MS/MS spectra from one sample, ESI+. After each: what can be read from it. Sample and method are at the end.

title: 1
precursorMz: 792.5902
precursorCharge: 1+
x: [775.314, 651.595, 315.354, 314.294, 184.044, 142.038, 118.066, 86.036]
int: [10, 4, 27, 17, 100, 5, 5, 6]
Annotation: Tentative composition C46H83NO7P+. It comes off at 42.5 min.

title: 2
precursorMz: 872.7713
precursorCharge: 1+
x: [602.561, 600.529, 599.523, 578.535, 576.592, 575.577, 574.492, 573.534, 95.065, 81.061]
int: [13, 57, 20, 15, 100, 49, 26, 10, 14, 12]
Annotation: Tentative composition C55H102NO6+. It comes off at 42.4 min.

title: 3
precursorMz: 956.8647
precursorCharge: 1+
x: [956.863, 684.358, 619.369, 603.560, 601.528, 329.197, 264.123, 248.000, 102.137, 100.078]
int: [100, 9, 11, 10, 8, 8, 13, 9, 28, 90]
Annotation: Tentative composition C61H114NO6+. Some main peaks are unassigned, so the spectrum may be mixed. It comes off at 42.4 min.

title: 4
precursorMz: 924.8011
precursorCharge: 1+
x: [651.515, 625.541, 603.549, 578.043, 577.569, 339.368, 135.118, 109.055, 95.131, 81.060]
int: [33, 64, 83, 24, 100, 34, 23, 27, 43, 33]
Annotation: Ion formula C59H106NO6+; adduct and structure open. Some main peaks are unassigned, so the spectrum may be mixed. It comes off at 42.4 min.

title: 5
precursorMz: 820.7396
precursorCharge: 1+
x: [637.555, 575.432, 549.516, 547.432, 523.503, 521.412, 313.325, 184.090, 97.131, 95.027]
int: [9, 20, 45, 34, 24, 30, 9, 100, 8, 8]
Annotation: Tentative composition C51H98NO6+. It comes off at 42.4 min.

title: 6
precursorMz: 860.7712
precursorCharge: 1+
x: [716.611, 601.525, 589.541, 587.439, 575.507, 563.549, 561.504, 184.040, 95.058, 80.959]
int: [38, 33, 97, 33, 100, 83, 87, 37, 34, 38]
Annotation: Tentative composition C54H102NO6+. It comes off at 42.5 min.

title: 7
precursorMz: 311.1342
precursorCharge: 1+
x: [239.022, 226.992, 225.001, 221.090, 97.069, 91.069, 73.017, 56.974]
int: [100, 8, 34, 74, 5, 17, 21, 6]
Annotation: Reads as siloxane background ion. A better scan would help confirm this. Estimated probability 0.93. It comes off at 42.5 min.

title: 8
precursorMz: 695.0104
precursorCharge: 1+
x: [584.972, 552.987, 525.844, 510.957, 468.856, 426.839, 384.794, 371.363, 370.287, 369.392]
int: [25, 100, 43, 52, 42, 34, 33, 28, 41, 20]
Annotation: Reads as inorganic or metal-containing ion. A better scan would help confirm this. Estimated probability 0.76. It comes off at 42.4 min.

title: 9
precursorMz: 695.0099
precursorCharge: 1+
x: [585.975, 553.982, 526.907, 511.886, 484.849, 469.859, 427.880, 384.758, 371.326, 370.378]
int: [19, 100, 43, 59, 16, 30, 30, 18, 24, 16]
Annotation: Reads as inorganic or metal-containing ion. Estimated probability 0.65. It comes off at 42.5 min.

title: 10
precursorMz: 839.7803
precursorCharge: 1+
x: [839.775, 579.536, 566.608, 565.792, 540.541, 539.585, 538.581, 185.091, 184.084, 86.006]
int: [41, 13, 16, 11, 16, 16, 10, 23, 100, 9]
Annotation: Tentative composition C51H103N2O6+. This ion alone may not settle the call. Estimated probability 0.66. It comes off at 42.4 min.
Peaks: m/z 839.775 C51H103N2O6+ (precursor); m/z 539.585 C35H75N2O+; m/z 185.091 C8H13N2O3+; m/z 184.084 C8H12N2O3+•

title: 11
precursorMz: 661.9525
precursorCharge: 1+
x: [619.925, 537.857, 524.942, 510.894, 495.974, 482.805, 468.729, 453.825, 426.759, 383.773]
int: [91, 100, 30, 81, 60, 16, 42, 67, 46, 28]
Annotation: Reads as inorganic or metal-containing ion. Estimated probability 0.65. It comes off at 42.4 min.

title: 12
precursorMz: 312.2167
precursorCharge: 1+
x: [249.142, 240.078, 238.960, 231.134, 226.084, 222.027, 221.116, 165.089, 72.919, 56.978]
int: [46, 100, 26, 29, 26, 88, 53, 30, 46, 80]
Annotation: Tentative composition C17H30NO4+. Some main peaks are unassigned, so the spectrum may be mixed. It comes off at 42.4 min.

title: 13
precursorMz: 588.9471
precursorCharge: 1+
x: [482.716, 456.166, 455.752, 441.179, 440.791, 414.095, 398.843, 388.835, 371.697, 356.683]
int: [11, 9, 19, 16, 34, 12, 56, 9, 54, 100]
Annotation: Reads as inorganic or metal-containing ion. Estimated probability 0.65. It comes off at 42.5 min.

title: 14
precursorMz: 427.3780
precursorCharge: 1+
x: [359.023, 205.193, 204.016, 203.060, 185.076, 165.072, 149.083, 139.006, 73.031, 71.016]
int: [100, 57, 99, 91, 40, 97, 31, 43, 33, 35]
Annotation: Ion formula C26H51O4+; adduct and structure open. A better scan would help confirm this. Some main peaks are unassigned, so the spectrum may be mixed. It comes off at 42.4 min.

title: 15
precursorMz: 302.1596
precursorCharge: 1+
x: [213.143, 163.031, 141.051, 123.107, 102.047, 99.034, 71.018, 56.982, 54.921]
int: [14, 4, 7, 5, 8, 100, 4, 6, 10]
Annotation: Ion formula C14H24NO6+; adduct and structure open. A better scan would help confirm this. Some main peaks are unassigned, so the spectrum may be mixed. It comes off at 42.4 min.

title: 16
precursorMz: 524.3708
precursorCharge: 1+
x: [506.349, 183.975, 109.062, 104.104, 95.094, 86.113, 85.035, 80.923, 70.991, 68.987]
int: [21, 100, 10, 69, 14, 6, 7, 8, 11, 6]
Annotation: Tentative composition C26H55NO7P+. It comes off at 42.4 min.

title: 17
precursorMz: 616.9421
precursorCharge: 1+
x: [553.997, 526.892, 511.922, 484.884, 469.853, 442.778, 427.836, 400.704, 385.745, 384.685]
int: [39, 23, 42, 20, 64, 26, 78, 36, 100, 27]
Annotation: Reads as inorganic or metal-containing ion. Estimated probability 0.65. It comes off at 42.5 min.

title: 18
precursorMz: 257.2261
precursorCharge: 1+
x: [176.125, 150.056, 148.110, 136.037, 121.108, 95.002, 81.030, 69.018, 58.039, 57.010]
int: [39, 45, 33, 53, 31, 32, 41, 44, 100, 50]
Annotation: No formula scored well. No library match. It comes off at 42.5 min.

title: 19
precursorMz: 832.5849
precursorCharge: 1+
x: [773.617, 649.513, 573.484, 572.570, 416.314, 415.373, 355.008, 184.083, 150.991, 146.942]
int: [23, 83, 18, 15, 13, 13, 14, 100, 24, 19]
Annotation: Tentative composition C48H83NO8P+. A better scan would help confirm this. It comes off at 42.5 min.

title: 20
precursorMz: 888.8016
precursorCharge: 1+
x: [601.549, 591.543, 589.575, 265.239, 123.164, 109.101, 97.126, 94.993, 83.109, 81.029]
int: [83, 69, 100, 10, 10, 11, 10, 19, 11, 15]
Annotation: Tentative composition C56H106NO6+. It comes off at 42.4 min.

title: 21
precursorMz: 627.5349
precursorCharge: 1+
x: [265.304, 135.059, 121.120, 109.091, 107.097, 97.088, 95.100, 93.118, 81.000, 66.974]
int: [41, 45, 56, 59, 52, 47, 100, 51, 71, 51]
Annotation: No formula scored well. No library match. It comes off at 42.5 min.

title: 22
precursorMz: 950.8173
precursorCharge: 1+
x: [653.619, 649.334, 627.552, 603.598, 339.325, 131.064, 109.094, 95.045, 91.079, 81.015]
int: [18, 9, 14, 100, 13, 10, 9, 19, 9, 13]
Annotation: Tentative composition C61H108NO6+. It comes off at 42.4 min.

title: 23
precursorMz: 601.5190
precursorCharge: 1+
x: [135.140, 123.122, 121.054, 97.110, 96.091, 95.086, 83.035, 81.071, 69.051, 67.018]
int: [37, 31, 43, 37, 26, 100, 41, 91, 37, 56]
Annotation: Tentative composition C39H69O4+. Some main peaks are unassigned, so the spectrum may be mixed. It comes off at 42.4 min.

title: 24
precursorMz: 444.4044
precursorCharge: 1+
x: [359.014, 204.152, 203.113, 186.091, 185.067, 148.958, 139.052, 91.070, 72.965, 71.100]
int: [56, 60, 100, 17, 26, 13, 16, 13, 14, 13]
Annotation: Tentative composition C26H54NO4+. A better scan would help confirm this. Some main peaks are unassigned, so the spectrum may be mixed. It comes off at 42.4 min.

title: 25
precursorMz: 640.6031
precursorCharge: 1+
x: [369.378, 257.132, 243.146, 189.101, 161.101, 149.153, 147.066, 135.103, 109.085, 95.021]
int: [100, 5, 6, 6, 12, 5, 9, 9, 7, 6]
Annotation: Tentative composition C43H78NO2+. A better scan would help confirm this. Some main peaks are unassigned, so the spectrum may be mixed. It comes off at 42.4 min.

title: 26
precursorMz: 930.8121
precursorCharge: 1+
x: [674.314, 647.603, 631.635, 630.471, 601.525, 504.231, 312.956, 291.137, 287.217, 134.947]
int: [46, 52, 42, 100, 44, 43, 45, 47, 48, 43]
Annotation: Tentative composition C58H108NO7+. This ion alone may not settle the call. It comes off at 42.4 min.

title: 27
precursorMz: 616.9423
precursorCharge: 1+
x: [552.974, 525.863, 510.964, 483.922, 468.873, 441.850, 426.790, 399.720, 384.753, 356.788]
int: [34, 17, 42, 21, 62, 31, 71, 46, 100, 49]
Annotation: Reads as inorganic or metal-containing ion. Estimated probability 0.65. It comes off at 42.4 min.

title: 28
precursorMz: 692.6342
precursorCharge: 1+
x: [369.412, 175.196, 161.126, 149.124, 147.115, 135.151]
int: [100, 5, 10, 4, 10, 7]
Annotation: Tentative composition C47H82NO2+. It comes off at 42.4 min.

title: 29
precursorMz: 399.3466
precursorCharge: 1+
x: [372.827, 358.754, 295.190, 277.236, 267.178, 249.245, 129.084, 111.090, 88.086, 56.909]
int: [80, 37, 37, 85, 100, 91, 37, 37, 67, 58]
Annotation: Tentative composition C24H47O4+. Some main peaks are unassigned, so the spectrum may be mixed. It comes off at 42.5 min.

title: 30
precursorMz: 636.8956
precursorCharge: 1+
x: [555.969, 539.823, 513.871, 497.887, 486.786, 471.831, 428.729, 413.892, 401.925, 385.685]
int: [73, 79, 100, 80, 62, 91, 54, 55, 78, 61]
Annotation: Reads as inorganic or metal-containing ion. Estimated probability 0.65. It comes off at 42.4 min.

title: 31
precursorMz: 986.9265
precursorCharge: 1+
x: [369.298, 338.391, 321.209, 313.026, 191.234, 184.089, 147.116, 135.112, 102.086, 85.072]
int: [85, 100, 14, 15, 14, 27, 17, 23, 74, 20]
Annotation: No formula scored well. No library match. It comes off at 42.4 min.

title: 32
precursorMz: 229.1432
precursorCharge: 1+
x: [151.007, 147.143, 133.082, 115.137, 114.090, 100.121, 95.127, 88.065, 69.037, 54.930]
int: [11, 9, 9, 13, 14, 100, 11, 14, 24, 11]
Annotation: Tentative composition C12H21O4+. This ion alone may not settle the call. Some main peaks are unassigned, so the spectrum may be mixed. It comes off at 42.4 min.

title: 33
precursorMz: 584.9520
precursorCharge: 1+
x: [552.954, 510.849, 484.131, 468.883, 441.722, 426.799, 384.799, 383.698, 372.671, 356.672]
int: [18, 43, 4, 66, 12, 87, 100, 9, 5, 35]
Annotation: Reads as inorganic or metal-containing ion. Estimated probability 0.65. It comes off at 42.4 min.

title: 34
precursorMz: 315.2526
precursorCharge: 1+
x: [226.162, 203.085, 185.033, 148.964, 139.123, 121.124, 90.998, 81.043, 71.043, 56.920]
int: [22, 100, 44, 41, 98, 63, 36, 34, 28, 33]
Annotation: Tentative composition C18H35O4+. A better scan would help confirm this. Some main peaks are unassigned, so the spectrum may be mixed. It comes off at 42.5 min.

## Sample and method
Species: Homo sapiens
Mass spectrometer: Orbitrap Eclipse
Study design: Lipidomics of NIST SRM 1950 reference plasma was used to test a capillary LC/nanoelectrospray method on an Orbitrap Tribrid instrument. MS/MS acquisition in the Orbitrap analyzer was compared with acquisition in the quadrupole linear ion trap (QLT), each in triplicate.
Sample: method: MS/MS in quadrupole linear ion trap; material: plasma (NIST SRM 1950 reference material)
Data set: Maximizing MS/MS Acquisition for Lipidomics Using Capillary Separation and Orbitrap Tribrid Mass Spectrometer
